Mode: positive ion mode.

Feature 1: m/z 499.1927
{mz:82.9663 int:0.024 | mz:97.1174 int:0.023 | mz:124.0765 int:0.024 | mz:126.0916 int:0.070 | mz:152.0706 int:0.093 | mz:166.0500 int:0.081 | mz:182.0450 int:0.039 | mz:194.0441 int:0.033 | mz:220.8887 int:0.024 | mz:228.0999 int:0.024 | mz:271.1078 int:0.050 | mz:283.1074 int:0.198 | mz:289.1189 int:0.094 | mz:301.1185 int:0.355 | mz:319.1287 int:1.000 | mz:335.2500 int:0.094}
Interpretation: C22H31N2O11+; most likely C22H30N2O11 as [M+H]+. No structure assigned. Elutes at 3.4 min.
Peak formulas, by exact mass: 319.1287 = C16H19N2O5+ | 301.1185 = C16H17N2O4+ | 289.1189 = C15H17N2O4+ | 271.1078 = C15H15N2O3+ | 166.0500 = C8H8NO3+ | 152.0706 = C8H10NO2+ | 126.0916 = C7H12NO+

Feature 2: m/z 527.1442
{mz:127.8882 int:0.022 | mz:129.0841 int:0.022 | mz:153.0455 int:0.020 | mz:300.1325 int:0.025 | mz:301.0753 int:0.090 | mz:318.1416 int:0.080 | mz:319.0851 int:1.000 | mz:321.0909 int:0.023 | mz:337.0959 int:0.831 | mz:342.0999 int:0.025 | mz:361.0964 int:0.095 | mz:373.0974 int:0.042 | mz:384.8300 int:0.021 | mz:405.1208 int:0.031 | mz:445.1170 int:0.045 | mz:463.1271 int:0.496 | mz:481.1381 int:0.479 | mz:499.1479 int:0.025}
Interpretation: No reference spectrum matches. Tentative formulas, best first: C29H23N2O8+ (score 0.49, explains 93%). Neutral losses: CH2O2 to 481.1381, CH2O2 + H2O to 463.1271. Elutes at 3.5 min.

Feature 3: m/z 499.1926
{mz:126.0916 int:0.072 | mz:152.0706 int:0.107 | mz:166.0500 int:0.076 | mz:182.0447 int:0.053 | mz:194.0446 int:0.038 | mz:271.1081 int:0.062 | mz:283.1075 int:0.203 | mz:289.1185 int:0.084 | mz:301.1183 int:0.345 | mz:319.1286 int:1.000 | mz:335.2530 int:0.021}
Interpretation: C22H31N2O11+; most likely C22H30N2O11 as [M+H]+. No structure assigned. Elutes at 3.4 min.
Peak formulas, by exact mass: 319.1286 = C16H19N2O5+ | 301.1183 = C16H17N2O4+ | 289.1185 = C15H17N2O4+ | 271.1081 = C15H15N2O3+ | 182.0447 = C8H8NO4+ | 166.0500 = C8H8NO3+ | 152.0706 = C8H10NO2+ | 126.0916 = C7H12NO+

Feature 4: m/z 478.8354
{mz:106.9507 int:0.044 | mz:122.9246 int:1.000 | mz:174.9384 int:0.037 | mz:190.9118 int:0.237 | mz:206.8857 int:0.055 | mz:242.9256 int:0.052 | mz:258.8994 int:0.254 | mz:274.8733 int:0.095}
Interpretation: Likely inorganic or metal-containing ion. Elutes at 1.8 min.

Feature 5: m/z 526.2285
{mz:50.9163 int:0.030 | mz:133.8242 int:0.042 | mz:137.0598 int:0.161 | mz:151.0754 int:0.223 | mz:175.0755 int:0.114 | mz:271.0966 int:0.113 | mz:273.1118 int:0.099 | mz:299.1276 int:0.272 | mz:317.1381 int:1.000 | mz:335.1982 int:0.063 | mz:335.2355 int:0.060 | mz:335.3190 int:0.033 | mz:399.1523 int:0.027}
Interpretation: [M+NH4]+ of C25H32O11; a weak lead is 4,7'-Epoxy-3'-methoxy-4',5,9,9'-lignanetetrol 9'-glucoside, COc1cc(C2Oc3c(O)cc(CCCO)cc3C2COC2OC(CO)C(O)C(O)C2O)ccc1O or something close to it. Class: 2-arylbenzofuran flavonoids. Elutes at 3.6 min.
Structure candidates for C25H32O11 [M+NH4]+, most likely first: 4,7'-Epoxy-3'-methoxy-4',5,9,9'-lignanetetrol 9'-glucoside, COc1cc(C2Oc3c(O)cc(CCCO)cc3C2COC2OC(CO)C(O)C(O)C2O)ccc1O: 0.28 | Massonianoside D, COc1cc(C2Oc3c(O)cc(CCCO)cc3C2CO)ccc1OC1OC(CO)C(O)C(O)C1O: 0.04 | other: 0.68
Peak formulas, by exact mass: 317.1381 = C18H21O5+ | 299.1276 = C18H19O4+ | 273.1118 = C16H17O4+ | 271.0966 = C16H15O4+ | 175.0755 = C11H11O2+ | 151.0754 = C9H11O2+ | 137.0598 = C8H9O2+

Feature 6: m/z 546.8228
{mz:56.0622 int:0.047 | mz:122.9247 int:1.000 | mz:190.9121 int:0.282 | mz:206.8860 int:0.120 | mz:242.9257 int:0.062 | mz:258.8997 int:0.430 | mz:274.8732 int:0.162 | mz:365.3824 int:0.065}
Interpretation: Likely inorganic or metal-containing ion. Elutes at 1.8 min.

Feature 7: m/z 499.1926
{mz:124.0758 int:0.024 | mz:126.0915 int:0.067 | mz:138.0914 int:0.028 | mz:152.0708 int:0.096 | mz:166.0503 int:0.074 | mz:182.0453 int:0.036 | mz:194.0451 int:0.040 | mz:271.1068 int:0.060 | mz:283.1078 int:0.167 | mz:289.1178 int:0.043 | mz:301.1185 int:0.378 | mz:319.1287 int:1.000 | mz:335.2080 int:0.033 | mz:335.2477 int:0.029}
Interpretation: C22H31N2O11+; most likely C22H30N2O11 as [M+H]+. No structure assigned. Elutes at 3.4 min.
Peak formulas, by exact mass: 319.1287 = C16H19N2O5+ | 301.1185 = C16H17N2O4+ | 289.1178 = C15H17N2O4+ | 271.1068 = C15H15N2O3+ | 194.0451 = C9H8NO4+ | 166.0503 = C8H8NO3+ | 152.0708 = C8H10NO2+ | 126.0915 = C7H12NO+

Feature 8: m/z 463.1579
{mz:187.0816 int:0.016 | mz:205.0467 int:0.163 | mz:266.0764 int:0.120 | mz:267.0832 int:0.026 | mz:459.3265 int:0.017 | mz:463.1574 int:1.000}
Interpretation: [M+Na]+ of C21H28O10; best candidate, uncertain: COc1cc(C(O)C(CO)Oc2c(OC)cc(C(O)C(O)CO)cc2OC)ccc1O. Elutes at 3.6 min.
Structure candidates for C21H28O10 [M+Na]+, most likely first: COc1cc(C(O)C(CO)Oc2c(OC)cc(C(O)C(O)CO)cc2OC)ccc1O: 0.60 | other: 0.40
Peak formulas, by exact mass: 463.1574 = precursor | 267.0832 = C11H16NaO6+ | 266.0764 = C11H15NaO6+• | 205.0467 = C9H10NaO4+

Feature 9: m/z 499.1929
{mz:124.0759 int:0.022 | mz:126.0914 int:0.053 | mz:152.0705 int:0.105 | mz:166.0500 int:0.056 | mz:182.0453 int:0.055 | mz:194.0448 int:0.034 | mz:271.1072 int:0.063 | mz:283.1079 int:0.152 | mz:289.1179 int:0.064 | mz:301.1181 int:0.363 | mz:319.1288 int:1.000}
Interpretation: C22H31N2O11+; most likely C22H30N2O11 as [M+H]+. No structure assigned. Elutes at 3.4 min.
Peak formulas, by exact mass: 319.1288 = C16H19N2O5+ | 301.1181 = C16H17N2O4+ | 289.1179 = C15H17N2O4+ | 271.1072 = C15H15N2O3+ | 182.0453 = C8H8NO4+ | 166.0500 = C8H8NO3+ | 152.0705 = C8H10NO2+ | 126.0914 = C7H12NO+

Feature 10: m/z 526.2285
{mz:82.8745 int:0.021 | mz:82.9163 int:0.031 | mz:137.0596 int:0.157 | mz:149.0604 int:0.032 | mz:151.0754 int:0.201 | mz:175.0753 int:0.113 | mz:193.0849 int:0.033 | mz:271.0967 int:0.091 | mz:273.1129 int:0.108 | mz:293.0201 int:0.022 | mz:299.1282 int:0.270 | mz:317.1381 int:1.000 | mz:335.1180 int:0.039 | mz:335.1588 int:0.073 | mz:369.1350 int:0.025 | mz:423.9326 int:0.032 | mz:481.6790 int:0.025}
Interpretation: [M+NH4]+ of C25H32O11; a weak lead is 4,7'-Epoxy-3'-methoxy-4',5,9,9'-lignanetetrol 9'-glucoside, COc1cc(C2Oc3c(O)cc(CCCO)cc3C2COC2OC(CO)C(O)C(O)C2O)ccc1O or something close to it. Class: 2-arylbenzofuran flavonoids. Elutes at 3.6 min.
Structure candidates for C25H32O11 [M+NH4]+, most likely first: 4,7'-Epoxy-3'-methoxy-4',5,9,9'-lignanetetrol 9'-glucoside, COc1cc(C2Oc3c(O)cc(CCCO)cc3C2COC2OC(CO)C(O)C(O)C2O)ccc1O: 0.28 | Massonianoside D, COc1cc(C2Oc3c(O)cc(CCCO)cc3C2CO)ccc1OC1OC(CO)C(O)C(O)C1O: 0.04 | other: 0.68
Peak formulas, by exact mass: 317.1381 = C18H21O5+ | 299.1282 = C18H19O4+ | 273.1129 = C16H17O4+ | 271.0967 = C16H15O4+ | 175.0753 = C11H11O2+ | 151.0754 = C9H11O2+ | 137.0596 = C8H9O2+

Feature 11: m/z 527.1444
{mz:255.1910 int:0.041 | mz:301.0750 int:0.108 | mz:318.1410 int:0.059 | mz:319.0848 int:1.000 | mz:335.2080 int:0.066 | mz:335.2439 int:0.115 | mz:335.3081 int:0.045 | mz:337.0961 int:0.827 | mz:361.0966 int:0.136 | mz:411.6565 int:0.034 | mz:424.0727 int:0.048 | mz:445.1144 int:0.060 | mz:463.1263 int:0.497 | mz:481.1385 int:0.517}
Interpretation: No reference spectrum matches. Tentative formulas, best first: C29H23N2O8+ (score 0.61, explains 76%). Top candidate: [M+H]+ of C29H22N2O8. If C29H23N2O8+: fragments: 481.1385 C28H21N2O6+, 361.0966 C24H13N2O2+, 337.0961 C22H13N2O2+. Neutral losses: CH2O2 to 481.1385. Elutes at 3.5 min.

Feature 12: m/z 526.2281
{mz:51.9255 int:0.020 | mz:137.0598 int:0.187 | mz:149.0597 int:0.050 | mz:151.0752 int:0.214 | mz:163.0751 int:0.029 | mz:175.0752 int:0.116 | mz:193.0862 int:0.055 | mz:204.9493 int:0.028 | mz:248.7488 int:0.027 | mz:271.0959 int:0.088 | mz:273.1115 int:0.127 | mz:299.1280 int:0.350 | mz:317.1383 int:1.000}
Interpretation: [M+NH4]+ of C25H32O11; a weak lead is 4,7'-Epoxy-3'-methoxy-4',5,9,9'-lignanetetrol 9'-glucoside, COc1cc(C2Oc3c(O)cc(CCCO)cc3C2COC2OC(CO)C(O)C(O)C2O)ccc1O or something close to it. Class: 2-arylbenzofuran flavonoids. Elutes at 3.6 min.
Structure candidates for C25H32O11 [M+NH4]+, most likely first: 4,7'-Epoxy-3'-methoxy-4',5,9,9'-lignanetetrol 9'-glucoside, COc1cc(C2Oc3c(O)cc(CCCO)cc3C2COC2OC(CO)C(O)C(O)C2O)ccc1O: 0.28 | Massonianoside D, COc1cc(C2Oc3c(O)cc(CCCO)cc3C2CO)ccc1OC1OC(CO)C(O)C(O)C1O: 0.04 | other: 0.68
Peak formulas, by exact mass: 317.1383 = C18H21O5+ | 299.1280 = C18H19O4+ | 273.1115 = C16H17O4+ | 271.0959 = C16H15O4+ | 193.0862 = C11H13O3+ | 175.0752 = C11H11O2+ | 151.0752 = C9H11O2+ | 149.0597 = C9H9O2+ | 137.0598 = C8H9O2+

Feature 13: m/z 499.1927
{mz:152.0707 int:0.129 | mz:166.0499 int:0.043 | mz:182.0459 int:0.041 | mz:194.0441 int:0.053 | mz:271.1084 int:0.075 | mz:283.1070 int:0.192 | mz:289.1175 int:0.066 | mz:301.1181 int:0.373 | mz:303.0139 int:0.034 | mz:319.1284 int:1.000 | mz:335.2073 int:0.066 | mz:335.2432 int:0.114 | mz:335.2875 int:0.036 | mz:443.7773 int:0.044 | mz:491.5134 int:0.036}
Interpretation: C22H31N2O11+; most likely C22H30N2O11 as [M+H]+. No structure assigned. Elutes at 3.4 min.
Peak formulas, by exact mass: 319.1284 = C16H19N2O5+ | 301.1181 = C16H17N2O4+ | 289.1175 = C15H17N2O4+ | 271.1084 = C15H15N2O3+ | 194.0441 = C9H8NO4+ | 182.0459 = C8H8NO4+ | 166.0499 = C8H8NO3+ | 152.0707 = C8H10NO2+

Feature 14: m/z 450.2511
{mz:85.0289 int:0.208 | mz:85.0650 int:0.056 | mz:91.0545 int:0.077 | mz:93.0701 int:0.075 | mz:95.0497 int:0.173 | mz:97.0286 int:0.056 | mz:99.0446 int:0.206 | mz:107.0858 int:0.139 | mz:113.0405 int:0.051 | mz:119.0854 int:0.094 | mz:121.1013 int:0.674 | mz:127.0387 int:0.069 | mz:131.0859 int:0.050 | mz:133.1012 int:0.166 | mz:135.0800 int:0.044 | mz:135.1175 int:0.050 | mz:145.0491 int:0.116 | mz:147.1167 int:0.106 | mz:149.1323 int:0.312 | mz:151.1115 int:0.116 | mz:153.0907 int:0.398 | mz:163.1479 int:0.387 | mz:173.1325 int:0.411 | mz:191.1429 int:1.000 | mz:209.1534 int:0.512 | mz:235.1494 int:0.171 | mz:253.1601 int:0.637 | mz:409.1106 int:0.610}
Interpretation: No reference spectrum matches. Tentative formulas, best first: C21H40NO7S+ (score 0.12, explains 93%). By mass alone: 173.1325 C13H17+, 163.1479 C12H19+, 149.1323 C11H17+, 147.1167 C11H15+, 133.1012 C10H13+, 121.1013 C9H13+, 119.0854 C9H11+, 107.0858 C8H11+, 99.0446 C5H7O2+, 97.0286 C5H5O2+, 95.0497 C6H7O+, 93.0701 C7H9+, 91.0545 C7H7+, 85.0650 C5H9O+, 85.0289 C4H5O2+. Elutes at 3.6 min.

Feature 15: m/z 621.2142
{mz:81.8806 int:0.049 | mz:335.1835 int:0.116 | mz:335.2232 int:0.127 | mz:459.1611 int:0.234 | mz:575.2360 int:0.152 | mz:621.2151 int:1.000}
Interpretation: Tentative composition C28H38NaO14+. Elutes at 3.6 min.
Peak formulas, by exact mass: 621.2151 = precursor | 459.1611 = C22H28NaO9+ | 335.2232 = C20H31O4+ | 335.1835 = C17H28NaO5+

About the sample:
Species: Origanum
Instrument: Orbitrap Fusion
Setting: botanical garden, adult live plants
Material: leaf
Data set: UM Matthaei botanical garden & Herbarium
Keywords: Plant peptides
